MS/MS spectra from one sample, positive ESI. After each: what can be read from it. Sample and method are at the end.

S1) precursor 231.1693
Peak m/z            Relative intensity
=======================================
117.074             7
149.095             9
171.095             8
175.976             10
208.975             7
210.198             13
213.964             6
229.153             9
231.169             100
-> Ion formula C11H23N2O3+; adduct and structure open. This scan alone may not settle the call. Observed at 107 s.

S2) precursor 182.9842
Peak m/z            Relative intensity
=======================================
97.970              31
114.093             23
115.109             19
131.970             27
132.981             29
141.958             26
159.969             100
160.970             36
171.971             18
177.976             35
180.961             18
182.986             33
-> Likely inorganic or metal-containing ion. Observed at 117 s.

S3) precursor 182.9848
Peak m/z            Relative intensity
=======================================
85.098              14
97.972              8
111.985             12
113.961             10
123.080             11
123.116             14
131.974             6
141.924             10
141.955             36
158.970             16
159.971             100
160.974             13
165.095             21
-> Likely inorganic or metal-containing ion. This scan alone may not settle the call. Observed at 113 s.

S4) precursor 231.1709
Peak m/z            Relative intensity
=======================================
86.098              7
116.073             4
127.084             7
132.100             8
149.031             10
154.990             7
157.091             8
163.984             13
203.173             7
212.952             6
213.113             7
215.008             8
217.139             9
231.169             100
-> Ion formula C11H23N2O3+; adduct and structure open. This scan alone may not settle the call. Observed at 104 s.

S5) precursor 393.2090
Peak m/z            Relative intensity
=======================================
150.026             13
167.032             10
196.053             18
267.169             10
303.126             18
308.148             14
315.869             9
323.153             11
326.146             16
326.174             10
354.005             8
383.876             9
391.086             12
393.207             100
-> Ion formula C16H34NaO9+; adduct and structure open. Another ion of the same compound would help confirm this. Observed at 109 s.

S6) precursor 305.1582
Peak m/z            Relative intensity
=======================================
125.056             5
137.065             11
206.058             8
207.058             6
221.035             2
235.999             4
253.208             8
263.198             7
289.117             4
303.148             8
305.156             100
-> Ion formula probably C12H26NaO7+. Another ion of the same compound would help confirm this. Observed at 107 s.

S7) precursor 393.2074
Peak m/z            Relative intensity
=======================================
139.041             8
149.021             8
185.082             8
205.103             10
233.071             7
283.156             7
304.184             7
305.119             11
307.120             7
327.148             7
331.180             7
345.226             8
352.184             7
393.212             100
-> Ion formula probably C16H34NaO9+. Another ion of the same compound would help confirm this. Observed at 116 s.

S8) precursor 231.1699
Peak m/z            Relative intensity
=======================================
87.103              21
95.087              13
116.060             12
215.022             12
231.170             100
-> Ion formula C11H23N2O3+; adduct and structure open. This scan alone may not settle the call. Observed at 108 s.

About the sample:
Organism: Homo sapiens
Mass spectrometer: maXis
Study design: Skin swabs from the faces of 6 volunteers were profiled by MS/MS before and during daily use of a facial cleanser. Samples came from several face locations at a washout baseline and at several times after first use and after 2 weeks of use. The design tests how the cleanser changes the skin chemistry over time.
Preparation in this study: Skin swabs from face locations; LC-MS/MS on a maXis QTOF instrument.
Material: facial skin swab
Time: day 14, 84 hours after use
Treatment: Colgate facial cleanser
Dataset: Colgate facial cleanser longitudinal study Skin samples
Keywords: Facial cleanser, skin, temporal
